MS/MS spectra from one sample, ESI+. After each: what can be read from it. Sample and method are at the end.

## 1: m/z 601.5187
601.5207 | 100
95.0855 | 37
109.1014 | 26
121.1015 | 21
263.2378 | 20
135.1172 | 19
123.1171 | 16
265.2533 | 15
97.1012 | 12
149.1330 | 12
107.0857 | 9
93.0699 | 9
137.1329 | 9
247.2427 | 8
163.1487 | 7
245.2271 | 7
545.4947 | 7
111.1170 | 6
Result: Best ion formula, uncertain: C39H69O4+. Estimated probability 0.85. Retention time: 1664 s.
Peaks: 601.5207: precursor; 545.4947: C36H65O3+ (loss of C3H4O); 265.2533: C18H33O+; 263.2378: C18H31O+; 247.2427: C18H31+; 245.2271: C18H29+; 163.1487: C12H19+; 149.1330: C11H17+; 137.1329: C10H17+; 135.1172: C10H15+; 123.1171: C9H15+; 121.1015: C9H13+; 111.1170: C8H15+; 109.1014: C8H13+; 107.0857: C8H11+; 97.1012: C7H13+; 95.0855: C7H11+; 93.0699: C7H9+

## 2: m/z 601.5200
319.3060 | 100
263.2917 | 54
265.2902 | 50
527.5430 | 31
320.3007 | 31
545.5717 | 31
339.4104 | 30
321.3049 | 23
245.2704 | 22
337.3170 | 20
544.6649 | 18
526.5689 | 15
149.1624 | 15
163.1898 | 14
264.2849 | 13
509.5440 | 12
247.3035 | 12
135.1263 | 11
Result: Best ion formula, uncertain: C39H69O4+. Retention time: 1639 s.

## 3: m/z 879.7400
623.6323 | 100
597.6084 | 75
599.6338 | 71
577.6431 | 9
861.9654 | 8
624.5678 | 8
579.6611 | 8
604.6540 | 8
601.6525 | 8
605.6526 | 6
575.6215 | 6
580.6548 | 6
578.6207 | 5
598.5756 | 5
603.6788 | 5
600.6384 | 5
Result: Composition C55H100NaO6+; not identified further. A better scan would help confirm this. Retention time: 1665 s.

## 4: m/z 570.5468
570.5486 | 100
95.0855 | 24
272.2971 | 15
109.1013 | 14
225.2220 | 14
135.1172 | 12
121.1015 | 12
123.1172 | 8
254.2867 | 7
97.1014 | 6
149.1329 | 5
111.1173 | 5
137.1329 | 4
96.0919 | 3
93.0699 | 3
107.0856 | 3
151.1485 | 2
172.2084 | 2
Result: Best ion formula, uncertain: C35H72NO4+. A better scan would help confirm this. Estimated probability 0.66. Retention time: 1661 s.
Peaks: 570.5486: precursor; 225.2220: C15H29O+; 151.1485: C11H19+; 149.1329: C11H17+; 137.1329: C10H17+; 135.1172: C10H15+; 123.1172: C9H15+; 121.1015: C9H13+; 111.1173: C8H15+; 109.1013: C8H13+; 107.0856: C8H11+; 97.1014: C7H13+; 95.0855: C7H11+; 93.0699: C7H9+

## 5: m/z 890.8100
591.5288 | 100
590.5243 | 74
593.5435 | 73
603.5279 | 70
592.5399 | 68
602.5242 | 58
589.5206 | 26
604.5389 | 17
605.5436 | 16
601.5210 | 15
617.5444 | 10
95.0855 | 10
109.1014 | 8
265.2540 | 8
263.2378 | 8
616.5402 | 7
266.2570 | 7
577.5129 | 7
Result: Composition C56H106NO6+; not identified further. What was isolated is the M+2 isotope of that ion. Retention time: 1679 s.

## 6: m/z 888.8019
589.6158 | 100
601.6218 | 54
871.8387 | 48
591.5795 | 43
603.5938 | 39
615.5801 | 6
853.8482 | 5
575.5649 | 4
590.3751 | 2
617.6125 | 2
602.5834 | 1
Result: Best ion formula, uncertain: C56H106NO6+. Retention time: 1675 s.

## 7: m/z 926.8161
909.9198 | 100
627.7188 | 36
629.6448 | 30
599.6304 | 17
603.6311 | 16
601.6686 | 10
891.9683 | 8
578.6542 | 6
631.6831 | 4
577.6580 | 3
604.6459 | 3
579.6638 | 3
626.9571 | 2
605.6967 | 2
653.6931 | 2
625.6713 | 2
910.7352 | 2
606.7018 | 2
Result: Best ion formula, uncertain: C59H108NO6+. Much of the strong signal is not assigned to this ion. Retention time: 1669 s.

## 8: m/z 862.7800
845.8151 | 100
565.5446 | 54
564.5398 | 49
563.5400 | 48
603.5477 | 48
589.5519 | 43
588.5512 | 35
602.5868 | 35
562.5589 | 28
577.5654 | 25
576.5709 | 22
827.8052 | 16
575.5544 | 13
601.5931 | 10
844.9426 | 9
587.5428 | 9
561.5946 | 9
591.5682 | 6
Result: Composition C54H102NO6+; not identified further. What was isolated is the M+2 isotope of that ion. Retention time: 1652 s.

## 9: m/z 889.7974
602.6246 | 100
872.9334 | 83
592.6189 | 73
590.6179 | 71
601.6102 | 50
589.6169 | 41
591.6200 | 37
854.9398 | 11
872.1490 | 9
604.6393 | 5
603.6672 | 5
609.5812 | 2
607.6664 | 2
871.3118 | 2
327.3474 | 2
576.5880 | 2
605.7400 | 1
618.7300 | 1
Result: Best ion formula, uncertain: C55H105N2O6+. Another ion of the same compound would help confirm this. Estimated probability 0.59. Retention time: 1671 s.
Peaks: 604.6393: C41H82NO+; 602.6246: C41H80NO+; 591.6200: C39H79N2O+

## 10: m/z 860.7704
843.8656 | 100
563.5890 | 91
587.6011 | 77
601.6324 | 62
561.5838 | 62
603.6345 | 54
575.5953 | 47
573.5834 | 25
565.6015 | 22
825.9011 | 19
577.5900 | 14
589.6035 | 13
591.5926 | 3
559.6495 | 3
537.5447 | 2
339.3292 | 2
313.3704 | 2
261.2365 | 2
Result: Composition C54H102NO6+; not identified further. A better scan would help confirm this. Retention time: 1656 s.

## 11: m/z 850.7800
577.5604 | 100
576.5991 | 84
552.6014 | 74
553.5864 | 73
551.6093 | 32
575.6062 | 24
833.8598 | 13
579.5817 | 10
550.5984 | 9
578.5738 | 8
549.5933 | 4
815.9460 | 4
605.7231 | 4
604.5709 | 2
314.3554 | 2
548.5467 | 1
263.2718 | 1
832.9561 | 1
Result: Best ion formula, uncertain: C53H102NO6+. What was isolated is the M+2 isotope of that ion. Retention time: 1670 s.

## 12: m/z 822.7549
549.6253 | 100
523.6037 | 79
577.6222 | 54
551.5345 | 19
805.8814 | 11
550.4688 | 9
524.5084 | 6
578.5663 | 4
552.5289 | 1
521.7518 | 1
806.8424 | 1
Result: Composition C51H100NO6+; not identified further. A better scan would help confirm this. Retention time: 1659 s.

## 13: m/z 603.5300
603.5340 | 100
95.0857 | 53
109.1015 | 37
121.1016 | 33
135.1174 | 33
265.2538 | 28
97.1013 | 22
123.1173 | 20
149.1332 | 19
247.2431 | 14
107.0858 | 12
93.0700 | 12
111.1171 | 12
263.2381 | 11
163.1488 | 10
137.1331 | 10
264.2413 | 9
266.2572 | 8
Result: Candidate ion formulas, none certain: C34H71N2O6+ 0.57. Under C34H71N2O6+: fragment formulas: 265.2538 C18H33O+, 263.2381 C18H31O+, 247.2431 C18H31+, 163.1488 C12H19+, 149.1332 C11H17+, 137.1331 C10H17+, 135.1174 C10H15+, 123.1173 C9H15+, 121.1016 C9H13+, 111.1171 C8H15+, 109.1015 C8H13+, 107.0858 C8H11+, 97.1013 C7H13+, 95.0857 C7H11+, 93.0700 C7H9+. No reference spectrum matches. Retention time: 1665 s.

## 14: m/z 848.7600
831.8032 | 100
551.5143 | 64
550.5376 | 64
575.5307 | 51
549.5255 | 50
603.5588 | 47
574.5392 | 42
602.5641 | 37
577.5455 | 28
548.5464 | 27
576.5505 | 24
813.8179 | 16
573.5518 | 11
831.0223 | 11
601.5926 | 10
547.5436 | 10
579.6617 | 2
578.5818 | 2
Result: Best ion formula, uncertain: C53H100NO6+. What was isolated is the M+2 isotope of that ion. Retention time: 1634 s.

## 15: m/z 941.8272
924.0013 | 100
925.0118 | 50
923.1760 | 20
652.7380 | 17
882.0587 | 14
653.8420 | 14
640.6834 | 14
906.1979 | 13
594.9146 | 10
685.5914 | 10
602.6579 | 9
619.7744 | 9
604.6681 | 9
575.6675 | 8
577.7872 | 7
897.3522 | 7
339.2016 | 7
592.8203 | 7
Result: Best ion formula, uncertain: C59H109N2O6+. Another ion of the same compound would help confirm this. Retention time: 1667 s.

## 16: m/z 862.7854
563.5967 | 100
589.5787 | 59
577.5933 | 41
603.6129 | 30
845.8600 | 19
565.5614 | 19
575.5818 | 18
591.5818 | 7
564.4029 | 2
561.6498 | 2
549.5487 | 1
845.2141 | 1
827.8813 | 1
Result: Composition C54H104NO6+; not identified further. A better scan would help confirm this. Retention time: 1675 s.

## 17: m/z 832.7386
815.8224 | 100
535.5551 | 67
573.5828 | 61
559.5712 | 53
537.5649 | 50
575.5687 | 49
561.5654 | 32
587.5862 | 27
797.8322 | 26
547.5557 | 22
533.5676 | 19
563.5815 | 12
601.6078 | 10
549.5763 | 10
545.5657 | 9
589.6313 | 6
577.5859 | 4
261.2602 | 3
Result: Best ion formula, uncertain: C52H98NO6+. Retention time: 1623 s.

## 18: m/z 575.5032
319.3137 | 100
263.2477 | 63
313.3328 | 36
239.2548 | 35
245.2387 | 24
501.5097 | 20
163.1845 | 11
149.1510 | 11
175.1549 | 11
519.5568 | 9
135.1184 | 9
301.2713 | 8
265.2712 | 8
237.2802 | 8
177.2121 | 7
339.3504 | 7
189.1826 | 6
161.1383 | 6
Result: Composition C37H67O4+; not identified further. A better scan would help confirm this. Retention time: 1637 s.

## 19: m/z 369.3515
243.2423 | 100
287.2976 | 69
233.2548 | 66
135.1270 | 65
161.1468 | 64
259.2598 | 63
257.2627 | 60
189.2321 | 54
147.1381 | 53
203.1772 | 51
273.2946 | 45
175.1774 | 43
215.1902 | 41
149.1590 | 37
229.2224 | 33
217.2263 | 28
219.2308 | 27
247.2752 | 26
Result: Composition C27H45+; not identified further. A better scan would help confirm this. Much of the strong signal is not assigned to this ion. Retention time: 1675 s.

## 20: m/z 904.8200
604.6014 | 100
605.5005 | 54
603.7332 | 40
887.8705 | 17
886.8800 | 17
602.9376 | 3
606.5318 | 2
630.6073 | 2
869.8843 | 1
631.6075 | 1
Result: Best ion formula, uncertain: C57H108NO6+. What was isolated is the M+2 isotope of that ion. Estimated probability 0.62. Retention time: 1690 s.

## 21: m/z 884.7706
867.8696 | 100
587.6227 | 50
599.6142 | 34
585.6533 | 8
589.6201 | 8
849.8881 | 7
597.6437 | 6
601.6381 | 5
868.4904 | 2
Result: Best ion formula, uncertain: C56H102NO6+. Much of the strong signal is not assigned to this ion. Retention time: 1622 s.

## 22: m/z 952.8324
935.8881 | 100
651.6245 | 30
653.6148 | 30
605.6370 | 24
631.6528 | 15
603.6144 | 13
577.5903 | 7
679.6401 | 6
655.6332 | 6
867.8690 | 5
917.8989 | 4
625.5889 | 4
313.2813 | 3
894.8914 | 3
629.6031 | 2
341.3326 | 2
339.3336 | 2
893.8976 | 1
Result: Best ion formula, uncertain: C61H110NO6+. A better scan would help confirm this. Retention time: 1684 s.

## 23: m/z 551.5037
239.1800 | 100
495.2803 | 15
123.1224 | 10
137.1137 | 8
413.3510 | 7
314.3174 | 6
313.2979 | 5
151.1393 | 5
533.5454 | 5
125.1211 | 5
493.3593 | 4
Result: Best ion formula, uncertain: C35H67O4+. Estimated probability 0.82. Retention time: 1671 s.
Peaks: 239.1800: C18H23+

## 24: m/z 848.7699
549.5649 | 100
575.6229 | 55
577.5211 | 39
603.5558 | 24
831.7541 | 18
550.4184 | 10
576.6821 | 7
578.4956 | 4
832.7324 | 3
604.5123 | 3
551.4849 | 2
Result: Best ion formula, uncertain: C53H102NO6+. Retention time: 1658 s.

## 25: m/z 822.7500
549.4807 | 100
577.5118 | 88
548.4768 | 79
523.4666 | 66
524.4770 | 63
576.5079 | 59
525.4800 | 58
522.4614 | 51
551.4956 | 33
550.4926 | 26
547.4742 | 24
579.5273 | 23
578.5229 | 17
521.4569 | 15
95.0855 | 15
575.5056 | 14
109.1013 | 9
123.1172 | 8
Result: Low-mass fragments fit 123.1172 C9H15+, 109.1013 C8H13+, 95.0855 C7H11+. No confident formula. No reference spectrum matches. Retention time: 1632 s.

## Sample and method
Sample origin: Homo sapiens
Mass spectrometer: LTQ Velos ETD
Material: blood plasma
Method: LC-MS/MS lipidomics, positive mode
Data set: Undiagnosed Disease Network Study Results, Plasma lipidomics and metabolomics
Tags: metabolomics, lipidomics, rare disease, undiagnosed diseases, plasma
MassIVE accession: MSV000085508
